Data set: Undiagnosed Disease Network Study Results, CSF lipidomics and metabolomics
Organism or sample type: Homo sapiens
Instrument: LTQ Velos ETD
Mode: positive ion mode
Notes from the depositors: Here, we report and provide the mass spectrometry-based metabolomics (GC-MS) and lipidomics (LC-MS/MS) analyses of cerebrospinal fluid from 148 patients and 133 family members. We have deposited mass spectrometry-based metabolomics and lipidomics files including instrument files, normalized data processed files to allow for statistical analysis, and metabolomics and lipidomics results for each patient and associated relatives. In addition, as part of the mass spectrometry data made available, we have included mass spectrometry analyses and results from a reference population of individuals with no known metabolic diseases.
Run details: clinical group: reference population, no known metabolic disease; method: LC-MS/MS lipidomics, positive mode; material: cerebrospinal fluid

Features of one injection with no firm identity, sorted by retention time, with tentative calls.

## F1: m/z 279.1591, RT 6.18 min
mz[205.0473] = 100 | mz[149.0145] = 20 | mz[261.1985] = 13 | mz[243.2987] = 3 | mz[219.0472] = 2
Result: The ion is C16H23O4+. This scan alone may not settle the call. Much of the strong signal is not assigned to this ion.

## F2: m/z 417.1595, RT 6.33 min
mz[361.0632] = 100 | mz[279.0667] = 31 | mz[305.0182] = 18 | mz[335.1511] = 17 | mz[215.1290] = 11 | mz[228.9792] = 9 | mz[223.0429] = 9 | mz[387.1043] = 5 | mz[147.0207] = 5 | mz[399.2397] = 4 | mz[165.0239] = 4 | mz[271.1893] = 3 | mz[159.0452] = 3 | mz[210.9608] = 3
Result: Ion formula probably C19H31O6P2+. This scan alone may not settle the call.

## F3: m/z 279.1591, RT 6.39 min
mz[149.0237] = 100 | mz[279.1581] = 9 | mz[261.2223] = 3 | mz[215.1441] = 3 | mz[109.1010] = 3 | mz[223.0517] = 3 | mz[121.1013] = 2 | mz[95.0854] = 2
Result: [M+H]+ of C16H22O4; a weak lead is Dibutyl phthalate, CCCCOC(=O)c1ccccc1C(=O)OCCCC or something close to it. Class: Benzene and substituted derivatives. Confidence 0.51.
Candidates for C16H22O4 [M+H]+, with the chance of each: Dibutyl phthalate, CCCCOC(=O)c1ccccc1C(=O)OCCCC 0.51; Diisobutyl phthalate, CC(C)COC(=O)c1ccccc1C(=O)OCC(C)C 0.07; MEHP, CCCCC(CC)COC(=O)c1ccccc1C(=O)O 0.05; none of these 0.37
Annotated peaks: 149.0237 C8H5O3+ (C8H18O lost); 279.1581 C16H23O4+ (precursor)
